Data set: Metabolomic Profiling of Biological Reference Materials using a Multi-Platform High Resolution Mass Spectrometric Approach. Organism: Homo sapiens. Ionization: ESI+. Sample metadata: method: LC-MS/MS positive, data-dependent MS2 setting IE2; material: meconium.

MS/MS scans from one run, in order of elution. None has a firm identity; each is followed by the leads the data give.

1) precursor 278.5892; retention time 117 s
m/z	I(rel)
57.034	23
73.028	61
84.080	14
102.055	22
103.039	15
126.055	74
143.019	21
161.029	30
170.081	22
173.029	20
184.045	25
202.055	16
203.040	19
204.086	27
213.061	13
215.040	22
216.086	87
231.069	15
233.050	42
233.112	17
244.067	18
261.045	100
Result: Low-mass fragments fit 73.028 C3H5O2+, 57.034 C3H5O+.

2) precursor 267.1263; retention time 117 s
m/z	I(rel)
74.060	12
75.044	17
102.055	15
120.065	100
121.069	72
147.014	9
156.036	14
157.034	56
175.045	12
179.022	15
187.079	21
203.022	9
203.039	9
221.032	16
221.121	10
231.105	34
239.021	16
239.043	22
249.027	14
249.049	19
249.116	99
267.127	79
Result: Mass differences fit H2O to 249.116, 2 H2O to 231.105, CH2O2 to 221.121, C6H10O4 to 121.069. Low-mass fragments fit 75.044 C3H7O2+, 74.060 C3H8NO+.

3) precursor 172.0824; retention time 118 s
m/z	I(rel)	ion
60.056	100
109.958	7
112.039	25
113.034	6	C4H5N2O2+ (loss of CH5N3)
129.077	5	C4H9N4O+ (loss of HNCO)
172.083	35	precursor
Result: C5H10N5O2+; most likely C5H9N5O2 as [M+H]+. No structure assigned. (p = 0.90)

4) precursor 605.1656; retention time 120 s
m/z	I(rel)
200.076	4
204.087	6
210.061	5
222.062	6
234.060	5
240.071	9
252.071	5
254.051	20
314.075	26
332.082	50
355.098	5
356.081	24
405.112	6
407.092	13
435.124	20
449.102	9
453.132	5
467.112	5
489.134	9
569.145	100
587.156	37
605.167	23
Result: Mass differences fit H2O to 587.156, 2 H2O to 569.145.

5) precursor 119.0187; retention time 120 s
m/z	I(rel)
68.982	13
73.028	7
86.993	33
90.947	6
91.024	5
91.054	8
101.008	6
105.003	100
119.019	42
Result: Probably not a sample metabolite as such: magnesium adduct ion, MgC2H7O4+. (p = 0.97)

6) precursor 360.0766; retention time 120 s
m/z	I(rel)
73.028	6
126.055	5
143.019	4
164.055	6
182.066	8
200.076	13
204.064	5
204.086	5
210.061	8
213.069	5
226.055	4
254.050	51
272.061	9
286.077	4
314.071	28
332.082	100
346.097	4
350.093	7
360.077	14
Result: Mass differences fit CO to 332.082, CH2O2 to 314.071. Low-mass fragments fit 73.028 C3H5O2+.

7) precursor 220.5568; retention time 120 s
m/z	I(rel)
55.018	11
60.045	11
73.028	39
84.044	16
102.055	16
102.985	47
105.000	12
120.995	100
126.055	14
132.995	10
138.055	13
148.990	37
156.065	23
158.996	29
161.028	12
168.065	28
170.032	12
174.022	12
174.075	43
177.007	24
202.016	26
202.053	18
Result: No confident match or formula.

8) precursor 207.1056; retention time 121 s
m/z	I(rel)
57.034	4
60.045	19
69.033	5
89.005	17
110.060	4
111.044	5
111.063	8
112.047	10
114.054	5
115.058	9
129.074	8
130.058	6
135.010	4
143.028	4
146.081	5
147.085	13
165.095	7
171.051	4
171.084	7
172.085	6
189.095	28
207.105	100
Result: Ion formula C8H16NO5+; adduct and structure open. The selected precursor is its M+1 isotope peak.

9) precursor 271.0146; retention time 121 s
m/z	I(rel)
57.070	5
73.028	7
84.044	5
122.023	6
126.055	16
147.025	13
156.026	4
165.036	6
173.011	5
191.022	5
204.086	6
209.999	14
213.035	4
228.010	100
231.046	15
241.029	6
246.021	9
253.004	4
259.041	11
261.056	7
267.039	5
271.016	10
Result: Mass differences fit HNCO to 228.010. Low-mass fragments fit 84.044 C4H6NO+.

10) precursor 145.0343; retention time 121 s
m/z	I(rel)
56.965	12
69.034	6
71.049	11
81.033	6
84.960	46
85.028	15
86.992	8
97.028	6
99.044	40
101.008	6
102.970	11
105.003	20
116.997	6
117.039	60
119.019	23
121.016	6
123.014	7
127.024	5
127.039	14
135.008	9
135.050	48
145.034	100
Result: Mass differences fit CO to 117.039.

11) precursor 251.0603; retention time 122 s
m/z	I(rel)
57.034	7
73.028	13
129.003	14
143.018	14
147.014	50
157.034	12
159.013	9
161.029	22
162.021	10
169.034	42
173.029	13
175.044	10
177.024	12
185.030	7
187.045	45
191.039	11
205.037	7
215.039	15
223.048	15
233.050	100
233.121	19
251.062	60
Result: Mass differences fit H2O to 233.050, 2 H2O to 215.039, C2H4O2 to 191.039, CH2O2 + H2O to 187.045. Low-mass fragments fit 57.034 C3H5O+.

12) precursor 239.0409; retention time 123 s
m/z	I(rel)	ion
57.034	10
73.028	34
83.049	10	C5H7O+
111.044	11	C6H7O2+
120.995	15
121.999	12	C4N3O2+
126.055	24
131.001	15
148.990	30
149.011	14
149.994	37
166.037	13	C7H6N2O3+•
175.025	17
175.044	39
185.011	30
193.036	30	C7H5N4O3+ (loss of CH2O2)
195.087	40
203.020	96
204.004	13
204.086	10
222.014	100
239.040	74	precursor
Result: Ion formula probably C8H7N4O5+. (p = 0.68)

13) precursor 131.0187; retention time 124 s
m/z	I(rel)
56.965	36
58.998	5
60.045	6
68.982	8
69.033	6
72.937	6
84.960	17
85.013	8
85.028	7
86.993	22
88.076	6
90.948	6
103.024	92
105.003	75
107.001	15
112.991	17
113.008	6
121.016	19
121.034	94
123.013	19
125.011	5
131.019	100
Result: Probably not a sample metabolite as such: magnesium adduct ion, MgC3H7O4+. (p = 0.56)

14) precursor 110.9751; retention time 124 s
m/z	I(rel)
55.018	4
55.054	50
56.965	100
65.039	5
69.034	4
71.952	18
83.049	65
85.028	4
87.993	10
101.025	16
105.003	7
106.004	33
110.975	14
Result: Probably not a sample metabolite as such: calcium adduct ion, CaC3H3O2+. (p = 0.67)

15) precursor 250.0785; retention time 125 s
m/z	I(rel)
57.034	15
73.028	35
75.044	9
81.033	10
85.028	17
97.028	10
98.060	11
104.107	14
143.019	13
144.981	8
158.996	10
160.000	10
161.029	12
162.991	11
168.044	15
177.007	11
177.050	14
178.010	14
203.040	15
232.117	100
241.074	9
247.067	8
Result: Low-mass fragments fit 98.060 C5H8NO+, 97.028 C5H5O2+, 85.028 C4H5O2+, 81.033 C5H5O+, 75.044 C3H7O2+, 73.028 C3H5O2+, 57.034 C3H5O+.

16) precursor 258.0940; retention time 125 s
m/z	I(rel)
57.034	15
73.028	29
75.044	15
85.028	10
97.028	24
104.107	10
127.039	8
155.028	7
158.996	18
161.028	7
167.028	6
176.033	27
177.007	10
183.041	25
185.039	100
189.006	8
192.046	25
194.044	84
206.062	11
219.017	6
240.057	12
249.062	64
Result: Low-mass fragments fit 104.107 C5H14NO+, 85.028 C4H5O2+, 75.044 C3H7O2+, 73.028 C3H5O2+, 57.034 C3H5O+.

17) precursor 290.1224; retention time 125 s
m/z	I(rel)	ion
128.070	7	C6H10NO2+
140.070	1	C7H10NO2+
147.014	2
160.044	2
161.029	1
184.045	27	C4H10NO7+
189.024	2
202.056	14
212.040	1
226.055	2
231.097	1
244.067	2
244.120	3
254.101	7	C12H16NO5+ (loss of 2 H2O)
262.077	10
272.063	2
272.112	7	C12H18NO6+ (loss of H2O)
290.123	100	precursor
Result: Ion formula probably C12H20NO7+. (p = 0.59)

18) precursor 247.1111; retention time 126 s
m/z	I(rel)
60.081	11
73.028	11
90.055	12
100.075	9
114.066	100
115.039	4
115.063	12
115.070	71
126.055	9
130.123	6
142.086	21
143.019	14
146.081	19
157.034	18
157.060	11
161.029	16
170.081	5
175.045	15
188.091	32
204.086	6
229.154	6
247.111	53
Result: Mass differences fit C5H8O4 to 115.070. Low-mass fragments fit 170.081 C8H12NO3+, 157.060 C6H9N2O3+, 146.081 C6H12NO3+, 142.086 C7H12NO2+, 130.123 C7H16NO+, 126.055 C6H8NO2+, 100.075 C5H10NO+, 90.055 C3H8NO2+, 73.028 C3H5O2+, 60.081 C3H10N+.

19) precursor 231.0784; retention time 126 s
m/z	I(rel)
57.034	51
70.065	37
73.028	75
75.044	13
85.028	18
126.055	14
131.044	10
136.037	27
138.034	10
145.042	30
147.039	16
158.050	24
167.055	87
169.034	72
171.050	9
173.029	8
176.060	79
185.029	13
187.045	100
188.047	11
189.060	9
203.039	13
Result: Low-mass fragments fit 126.055 C6H8NO2+, 85.028 C4H5O2+, 75.044 C3H7O2+, 73.028 C3H5O2+, 70.065 C4H8N+, 57.034 C3H5O+. Possible markers: 70.065 (proline immonium).

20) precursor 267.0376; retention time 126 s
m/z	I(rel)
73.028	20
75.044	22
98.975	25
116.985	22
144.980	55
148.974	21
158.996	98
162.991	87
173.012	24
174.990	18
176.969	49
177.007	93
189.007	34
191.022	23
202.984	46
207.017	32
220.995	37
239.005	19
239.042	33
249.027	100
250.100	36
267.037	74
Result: Mass differences fit H2O to 249.027, CO to 239.042, C2H6O to 220.995, C2H4O2 to 207.017. Low-mass fragments fit 75.044 C3H7O2+, 73.028 C3H5O2+.

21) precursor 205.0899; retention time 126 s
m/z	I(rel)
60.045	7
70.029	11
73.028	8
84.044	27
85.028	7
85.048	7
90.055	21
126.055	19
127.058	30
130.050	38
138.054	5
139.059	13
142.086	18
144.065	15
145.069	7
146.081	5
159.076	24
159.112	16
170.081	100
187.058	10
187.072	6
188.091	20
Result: Ion formula C8H14NO5+; adduct and structure open. The selected precursor is its M+1 isotope peak.

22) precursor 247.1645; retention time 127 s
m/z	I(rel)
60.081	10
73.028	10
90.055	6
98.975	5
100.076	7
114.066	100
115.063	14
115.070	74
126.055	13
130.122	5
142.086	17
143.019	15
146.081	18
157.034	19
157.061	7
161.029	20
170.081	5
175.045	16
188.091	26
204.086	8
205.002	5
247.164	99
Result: Ion formula C11H23N2O4+; adduct and structure open. A better scan would help confirm this.
